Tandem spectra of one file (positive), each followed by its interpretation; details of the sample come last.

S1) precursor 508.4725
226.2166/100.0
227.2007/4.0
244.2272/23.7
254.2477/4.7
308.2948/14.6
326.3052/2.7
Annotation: Likely the lipid Cer 32:2;O2 (C32H61NO3, [M+H]+). tR 12.8 min.
Assigned peaks: m/z 308.2948 C20H38NO+ | m/z 244.2272 C14H30NO2+ | m/z 226.2166 C14H28NO+

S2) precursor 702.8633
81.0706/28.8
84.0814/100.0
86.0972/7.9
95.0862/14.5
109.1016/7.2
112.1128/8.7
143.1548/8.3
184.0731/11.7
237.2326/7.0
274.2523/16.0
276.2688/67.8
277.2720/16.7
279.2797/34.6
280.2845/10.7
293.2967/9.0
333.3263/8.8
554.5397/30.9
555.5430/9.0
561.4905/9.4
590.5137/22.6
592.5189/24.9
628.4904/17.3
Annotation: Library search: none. No confident formula. Low-mass fragments fit 143.1548 C8H19N2+, 112.1128 C7H14N+, 109.1016 C8H13+, 95.0862 C7H11+, 86.0972 C5H12N+, 84.0814 C5H10N+, 81.0706 C6H9+. Often a marker: 84.0814 (lysine or pipecolate immonium); isomers are possible. tR 13.1 min.

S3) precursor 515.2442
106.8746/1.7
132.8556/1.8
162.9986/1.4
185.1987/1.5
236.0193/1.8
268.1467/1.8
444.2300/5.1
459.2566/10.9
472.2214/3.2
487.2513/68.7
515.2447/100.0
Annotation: C33H31N4O2+; most likely C33H30N4O2 as [M+H]+. No structure assigned. tR 11.8 min.
Assigned peaks: m/z 515.2447 C33H31N4O2+ (precursor) | m/z 487.2513 C32H31N4O+ | m/z 459.2566 C31H31N4+

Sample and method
Source given for the study: environmental samples
MS platform: Q Exactive
Preparation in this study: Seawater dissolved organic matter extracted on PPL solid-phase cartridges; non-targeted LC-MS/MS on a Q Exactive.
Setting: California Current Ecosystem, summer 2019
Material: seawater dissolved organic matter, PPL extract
Extract: PPL solid-phase extraction
Study: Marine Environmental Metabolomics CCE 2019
